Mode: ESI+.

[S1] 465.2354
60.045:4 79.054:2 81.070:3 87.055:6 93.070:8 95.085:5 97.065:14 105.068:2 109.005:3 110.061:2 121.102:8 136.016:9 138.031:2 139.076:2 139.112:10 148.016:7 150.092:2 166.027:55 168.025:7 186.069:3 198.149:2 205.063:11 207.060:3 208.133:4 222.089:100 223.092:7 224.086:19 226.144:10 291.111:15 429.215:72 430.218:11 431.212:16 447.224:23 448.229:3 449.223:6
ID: Precursor loses H2O to 447.224, 2 H2O to 429.215. Low-mass fragments fit 121.102 C9H13+, 93.070 C7H9+, 87.055 C3H7N2O+. Retention 5.9 min.

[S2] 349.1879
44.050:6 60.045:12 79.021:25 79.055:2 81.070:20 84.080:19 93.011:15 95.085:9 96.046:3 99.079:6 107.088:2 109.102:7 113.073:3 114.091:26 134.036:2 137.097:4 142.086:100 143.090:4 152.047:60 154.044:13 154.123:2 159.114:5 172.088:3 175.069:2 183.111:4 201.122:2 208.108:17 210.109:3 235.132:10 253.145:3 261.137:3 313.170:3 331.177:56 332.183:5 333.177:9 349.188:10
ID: Precursor loses H2O to 331.177. Low-mass fragments fit 109.102 C8H13+, 84.080 C5H10N+, 60.045 C2H6NO+, 44.050 C2H6N+. Commonly read as 84.080 (lysine or pipecolate immonium), though other structures fit. Retention 5.9 min.

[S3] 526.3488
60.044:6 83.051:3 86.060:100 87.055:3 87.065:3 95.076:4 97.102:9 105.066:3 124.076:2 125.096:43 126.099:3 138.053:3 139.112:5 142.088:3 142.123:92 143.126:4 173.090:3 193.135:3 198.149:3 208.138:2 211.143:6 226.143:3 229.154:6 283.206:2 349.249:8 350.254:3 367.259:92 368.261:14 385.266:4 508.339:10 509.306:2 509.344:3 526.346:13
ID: Ranked ion formulas (unconfirmed): C27H48N3O7+, score 0.41. Low-mass fragments fit 97.102 C7H13+, 86.060 C4H8NO+, 60.044 C2H6NO+. Retention 6.0 min.

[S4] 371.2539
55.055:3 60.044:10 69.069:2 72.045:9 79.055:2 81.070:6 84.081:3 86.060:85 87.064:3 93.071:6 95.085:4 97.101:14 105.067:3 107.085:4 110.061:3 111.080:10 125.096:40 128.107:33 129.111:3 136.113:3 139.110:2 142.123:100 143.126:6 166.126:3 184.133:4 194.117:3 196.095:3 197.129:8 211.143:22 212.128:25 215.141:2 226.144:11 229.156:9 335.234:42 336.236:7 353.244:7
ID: Ion formula probably C19H35N2O5+. Retention 6.1 min.
Peaks:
- m/z 353.244 C19H33N2O4+ (H2O lost)
- m/z 335.234 C19H31N2O3+ (2 H2O lost)
- m/z 226.144 C12H20NO3+
- m/z 212.128 C11H18NO3+
- m/z 211.143 C11H19N2O2+
- m/z 197.129 C10H17N2O2+
- m/z 184.133 C10H18NO2+
- m/z 142.123 C8H16NO+
- m/z 128.107 C7H14NO+
- m/z 125.096 C8H13O+
- m/z 111.080 C7H11O+
- m/z 107.085 C8H11+
- m/z 97.101 C7H13+
- m/z 93.071 C7H9+
- m/z 86.060 C4H8NO+
- m/z 81.070 C6H9+
- m/z 72.045 C3H6NO+
- m/z 60.044 C2H6NO+

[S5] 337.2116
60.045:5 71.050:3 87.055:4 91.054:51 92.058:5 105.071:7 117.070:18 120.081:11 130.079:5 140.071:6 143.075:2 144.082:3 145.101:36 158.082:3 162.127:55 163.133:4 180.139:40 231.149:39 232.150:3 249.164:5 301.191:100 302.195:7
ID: Ion formula probably C16H30N2NaO4+. This ion alone may not settle the call. Retention 6.1 min.
Peaks:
- m/z 180.139 C11H18NO+
- m/z 162.127 C11H16N+
- m/z 145.101 C11H13+
- m/z 140.071 C7H10NO2+
- m/z 120.081 C8H10N+
- m/z 117.070 C9H9+
- m/z 105.071 C8H9+
- m/z 91.054 C7H7+
- m/z 87.055 C3H7N2O+
- m/z 60.045 C2H6NO+

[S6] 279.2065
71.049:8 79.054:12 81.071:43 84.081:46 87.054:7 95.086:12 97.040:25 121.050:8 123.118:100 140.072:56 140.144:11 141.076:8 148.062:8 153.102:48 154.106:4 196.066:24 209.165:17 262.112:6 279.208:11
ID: Ion formula probably C16H27N2O2+. Retention 6.1 min.
Peaks:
- m/z 279.208 C16H27N2O2+ (precursor)
- m/z 209.165 C12H21N2O+ (C4H6O lost)
- m/z 153.102 C8H13N2O+
- m/z 140.144 C9H18N+
- m/z 140.072 C7H10NO2+
- m/z 123.118 C9H15+
- m/z 97.040 C4H5N2O+
- m/z 95.086 C7H11+
- m/z 87.054 C3H7N2O+
- m/z 84.081 C5H10N+
- m/z 81.071 C6H9+
- m/z 79.054 C6H7+
- m/z 71.049 C4H7O+

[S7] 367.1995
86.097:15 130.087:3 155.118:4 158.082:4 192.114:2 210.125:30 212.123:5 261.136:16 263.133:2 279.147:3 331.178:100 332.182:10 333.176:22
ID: Precursor loses 2 H2O to 331.178. Low-mass fragments fit 86.097 C5H12N+. Commonly read as 86.097 (leucine or isoleucine immonium), though other structures fit. Retention 6.2 min.

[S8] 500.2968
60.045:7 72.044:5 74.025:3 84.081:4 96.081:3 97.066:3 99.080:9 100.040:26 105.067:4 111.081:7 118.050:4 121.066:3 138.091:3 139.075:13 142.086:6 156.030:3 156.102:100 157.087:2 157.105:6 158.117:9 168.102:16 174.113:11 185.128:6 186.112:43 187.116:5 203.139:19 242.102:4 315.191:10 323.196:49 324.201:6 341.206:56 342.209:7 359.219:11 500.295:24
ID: Ranked ion formulas (unconfirmed): C24H42N3O8+, score 0.28. Low-mass fragments fit 100.040 C4H6NO2+, 72.044 C3H6NO+, 60.045 C2H6NO+. Retention 6.2 min.

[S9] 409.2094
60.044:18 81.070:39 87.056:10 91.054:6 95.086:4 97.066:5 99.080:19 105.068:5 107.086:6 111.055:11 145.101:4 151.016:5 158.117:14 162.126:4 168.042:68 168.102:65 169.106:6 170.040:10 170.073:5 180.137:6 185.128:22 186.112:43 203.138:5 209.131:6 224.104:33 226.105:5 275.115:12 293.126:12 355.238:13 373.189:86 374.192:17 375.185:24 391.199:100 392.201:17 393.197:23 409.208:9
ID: Ranked ion formulas (unconfirmed): C24H29N2O4+, score 0.55. Top candidate: [M+H]+ of C24H28N2O4. If C24H29N2O4+: peaks explained: 391.199 C24H27N2O3+, 373.189 C24H25N2O2+, 293.126 C18H17N2O2+, 226.105 C11H16NO4+, 209.131 C16H17+, 203.138 C9H19N2O3+, 186.112 C9H16NO3+, 185.128 C9H17N2O2+, 180.137 C11H18NO+, 168.102 C9H14NO2+, 162.126 C11H16N+, 158.117 C8H16NO2+, 111.055 C5H7N2O+, 107.086 C8H11+, 99.080 C6H11O+, 97.066 C6H9O+, 91.054 C7H7+, 87.056 C3H7N2O+, 81.070 C6H9+, 60.044 C2H6NO+. Precursor loses H2O to 391.199, 2 H2O to 373.189. Retention 6.3 min.

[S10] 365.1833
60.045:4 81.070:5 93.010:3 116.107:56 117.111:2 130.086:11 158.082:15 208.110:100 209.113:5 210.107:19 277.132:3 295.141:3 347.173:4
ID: Ranked ion formulas (unconfirmed): C14H29N4O5S+, score 0.10. Low-mass fragments fit 81.070 C6H9+. Retention 6.3 min.

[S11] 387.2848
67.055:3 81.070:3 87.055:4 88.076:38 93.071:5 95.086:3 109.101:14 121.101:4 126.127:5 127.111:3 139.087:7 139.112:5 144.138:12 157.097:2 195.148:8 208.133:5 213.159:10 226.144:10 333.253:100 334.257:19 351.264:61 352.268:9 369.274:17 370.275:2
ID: Ion C20H39N2O5+, likely [M+H]+ of C20H38N2O5; structure open. Retention 6.3 min.
Peaks:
- m/z 369.274 C20H37N2O4+ (H2O lost)
- m/z 351.264 C20H35N2O3+ (2 H2O lost)
- m/z 333.253 C20H33N2O2+ (3 H2O lost)
- m/z 226.144 C12H20NO3+
- m/z 213.159 C11H21N2O2+
- m/z 208.133 C12H18NO2+
- m/z 195.148 C11H19N2O+
- m/z 144.138 C8H18NO+
- m/z 139.112 C9H15O+
- m/z 139.087 C7H11N2O+
- m/z 126.127 C8H16N+
- m/z 121.101 C9H13+
- m/z 109.101 C8H13+
- m/z 93.071 C7H9+
- m/z 88.076 C4H10NO+
- m/z 87.055 C3H7N2O+

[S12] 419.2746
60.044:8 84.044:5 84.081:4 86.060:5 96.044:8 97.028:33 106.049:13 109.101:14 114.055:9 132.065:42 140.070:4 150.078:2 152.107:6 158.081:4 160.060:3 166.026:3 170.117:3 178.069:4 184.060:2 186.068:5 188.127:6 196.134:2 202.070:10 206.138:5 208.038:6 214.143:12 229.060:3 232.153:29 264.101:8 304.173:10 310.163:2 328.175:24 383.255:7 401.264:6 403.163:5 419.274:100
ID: Ion C20H39N2O7+, likely [M+H]+ of C20H38N2O7; structure open. Retention 6.3 min.
Peaks:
- m/z 419.274 C20H39N2O7+ (precursor)
- m/z 401.264 C20H37N2O6+ (H2O lost)
- m/z 383.255 C20H35N2O5+ (2 H2O lost)
- m/z 304.173 C14H26NO6+
- m/z 232.153 C11H22NO4+
- m/z 214.143 C11H20NO3+
- m/z 206.138 C9H20NO4+
- m/z 202.070 C8H12NO5+
- m/z 196.134 C11H18NO2+
- m/z 188.127 C9H18NO3+
- m/z 184.060 C8H10NO4+
- m/z 178.069 C6H12NO5+
- m/z 170.117 C9H16NO2+
- m/z 160.060 C6H10NO4+
- m/z 158.081 C7H12NO3+
- m/z 152.107 C9H14NO+
- m/z 140.070 C7H10NO2+
- m/z 132.065 C5H10NO3+
- m/z 114.055 C5H8NO2+
- m/z 109.101 C8H13+
- m/z 106.049 C3H8NO3+
- m/z 97.028 C5H5O2+
- m/z 96.044 C5H6NO+
- m/z 86.060 C4H8NO+
- m/z 84.081 C5H10N+
- m/z 84.044 C4H6NO+
- m/z 60.044 C2H6NO+

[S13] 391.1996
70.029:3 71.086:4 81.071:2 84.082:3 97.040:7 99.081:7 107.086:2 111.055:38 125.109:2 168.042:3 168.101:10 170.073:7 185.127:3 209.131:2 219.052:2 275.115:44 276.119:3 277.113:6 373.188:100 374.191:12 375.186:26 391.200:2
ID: Ranked ion formulas (unconfirmed): C24H27N2O3+, score 0.84. Top candidate: [M+H]+ of C24H26N2O3. If C24H27N2O3+: peaks explained: 373.188 C24H25N2O2+, 275.115 C18H15N2O+, 168.101 C9H14NO2+, 111.055 C5H7N2O+, 99.081 C6H11O+, 97.040 C4H5N2O+. Precursor loses H2O to 373.188. Retention 6.4 min.

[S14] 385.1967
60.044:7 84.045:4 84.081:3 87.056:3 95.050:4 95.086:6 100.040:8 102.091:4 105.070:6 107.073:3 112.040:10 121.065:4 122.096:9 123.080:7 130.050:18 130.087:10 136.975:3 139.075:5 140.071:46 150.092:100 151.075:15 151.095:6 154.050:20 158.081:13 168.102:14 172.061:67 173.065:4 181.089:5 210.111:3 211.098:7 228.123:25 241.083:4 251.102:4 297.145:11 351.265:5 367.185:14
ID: Ranked ion formulas (unconfirmed): C18H29N2O7+, score 0.62. Top candidate: [M+H]+ of C18H28N2O7. If C18H29N2O7+: assigned ions: 367.185 C18H27N2O6+, 297.145 C14H21N2O5+, 228.123 C11H18NO4+, 211.098 C11H15O4+, 172.061 C7H10NO4+, 168.102 C9H14NO2+, 158.081 C7H12NO3+, 154.050 C7H8NO3+, 151.075 C9H11O2+, 150.092 C9H12NO+, 140.071 C7H10NO2+, 139.075 C8H11O2+, 130.087 C6H12NO2+, 130.050 C5H8NO3+, 123.080 C8H11O+, 122.096 C8H12N+, 121.065 C8H9O+, 112.040 C5H6NO2+, 105.070 C8H9+, 100.040 C4H6NO2+, 95.086 C7H11+, 60.044 C2H6NO+. Precursor loses H2O to 367.185. Retention 6.4 min.

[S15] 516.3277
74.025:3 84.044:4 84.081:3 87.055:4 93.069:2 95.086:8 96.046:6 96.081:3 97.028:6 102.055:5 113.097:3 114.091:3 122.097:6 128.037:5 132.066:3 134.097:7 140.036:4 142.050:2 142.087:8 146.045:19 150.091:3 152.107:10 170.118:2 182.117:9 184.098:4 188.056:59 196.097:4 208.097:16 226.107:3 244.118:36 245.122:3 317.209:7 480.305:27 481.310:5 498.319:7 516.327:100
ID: Precursor loses H2O to 498.319, 2 H2O to 480.305. Low-mass fragments fit 134.097 C9H12N+, 122.097 C8H12N+, 102.055 C4H8NO2+, 96.081 C6H10N+, 95.086 C7H11+, 87.055 C3H7N2O+, 84.044 C4H6NO+, 74.025 C2H4NO2+. Retention 6.4 min.

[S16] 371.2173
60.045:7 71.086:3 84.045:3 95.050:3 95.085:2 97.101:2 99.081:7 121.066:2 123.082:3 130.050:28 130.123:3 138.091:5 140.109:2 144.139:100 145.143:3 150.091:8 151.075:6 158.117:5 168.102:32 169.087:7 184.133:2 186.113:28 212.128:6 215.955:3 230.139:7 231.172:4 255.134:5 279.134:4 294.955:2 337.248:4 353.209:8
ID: Ion formula probably C18H31N2O6+. Retention 6.5 min.
Peaks:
- m/z 353.209 C18H29N2O5+ (H2O lost)
- m/z 255.134 C12H19N2O4+
- m/z 230.139 C11H20NO4+
- m/z 212.128 C11H18NO3+
- m/z 186.113 C9H16NO3+
- m/z 169.087 C9H13O3+
- m/z 168.102 C9H14NO2+
- m/z 158.117 C8H16NO2+
- m/z 151.075 C9H11O2+
- m/z 150.091 C9H12NO+
- m/z 144.139 C8H18NO+
- m/z 138.091 C8H12NO+
- m/z 130.050 C5H8NO3+
- m/z 99.081 C6H11O+
- m/z 60.045 C2H6NO+

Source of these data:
Species: Streptomyces coelicolor
MS platform: ESI-qQTOF Impact II
Extract: ethyl acetate crude extract
Genotype: heterologous expression of epn/tmc cluster
Method: positive mode LC-MS/MS
Strain: M1146-epn/tmc
Medium: A1 medium
Title: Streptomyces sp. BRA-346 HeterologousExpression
